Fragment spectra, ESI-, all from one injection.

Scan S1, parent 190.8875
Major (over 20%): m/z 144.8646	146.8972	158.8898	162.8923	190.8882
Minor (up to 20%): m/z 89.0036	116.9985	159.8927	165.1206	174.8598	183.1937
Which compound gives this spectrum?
Likely inorganic or metal-containing ion. (p = 0.80) The spectrum may be mixed. Retention 1969 s. Energy setting: 21.5.

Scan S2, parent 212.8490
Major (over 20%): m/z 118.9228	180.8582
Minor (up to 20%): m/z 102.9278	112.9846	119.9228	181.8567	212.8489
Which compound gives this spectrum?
Likely inorganic or metal-containing ion. (p = 0.80) The spectrum may be mixed. Retention 1969 s. Energy setting: 21.5.

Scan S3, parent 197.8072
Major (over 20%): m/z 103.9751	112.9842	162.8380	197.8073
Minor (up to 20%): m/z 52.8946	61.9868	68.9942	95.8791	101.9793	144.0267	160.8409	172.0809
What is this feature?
Likely inorganic or metal-containing ion. (p = 0.80). Retention 1970 s. Energy setting: 21.5.

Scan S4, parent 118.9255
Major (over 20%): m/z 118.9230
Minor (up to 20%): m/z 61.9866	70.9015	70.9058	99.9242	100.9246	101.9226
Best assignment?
Likely inorganic or metal-containing ion. (p = 0.80) The spectrum may be mixed. Retention 1970 s. Energy setting: 21.5.

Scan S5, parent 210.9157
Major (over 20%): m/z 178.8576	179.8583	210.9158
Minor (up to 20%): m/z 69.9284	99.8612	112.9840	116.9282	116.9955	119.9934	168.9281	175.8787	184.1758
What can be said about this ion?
Likely inorganic or metal-containing ion. (p = 0.80) The spectrum may be mixed. Retention 1970 s. Energy setting: 21.5.

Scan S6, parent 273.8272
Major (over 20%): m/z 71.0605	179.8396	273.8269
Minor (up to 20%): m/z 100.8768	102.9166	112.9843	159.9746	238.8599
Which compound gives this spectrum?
Likely inorganic or metal-containing ion. (p = 0.80). Retention 1970 s. Energy setting: 21.5.

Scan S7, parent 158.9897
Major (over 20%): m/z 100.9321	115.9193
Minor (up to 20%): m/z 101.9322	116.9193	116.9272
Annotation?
Likely inorganic or metal-containing ion. (p = 0.80) The spectrum may be mixed. Retention 1971 s. Energy setting: 21.5.

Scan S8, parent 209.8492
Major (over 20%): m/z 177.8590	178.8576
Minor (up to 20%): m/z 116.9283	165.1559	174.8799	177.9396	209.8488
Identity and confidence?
Likely inorganic or metal-containing ion. (p = 0.80). Retention 1971 s. Energy setting: 21.5.

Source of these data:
Sample origin: Solanum lycopersicum
Mass spectrometer: Thermo Q Exactive Plus Orbitrap
Run details: material: roots; strain: Moneymaker; extract: isopropanol/chloroform/methanol lipid extraction; method: C30 reversed phase, negative mode; treatment: hypoxia (48 h waterlogging); chromatography: Reversed phase; Thermo Accucore C30 (150 x 2.1mm,2.6um)
Dataset: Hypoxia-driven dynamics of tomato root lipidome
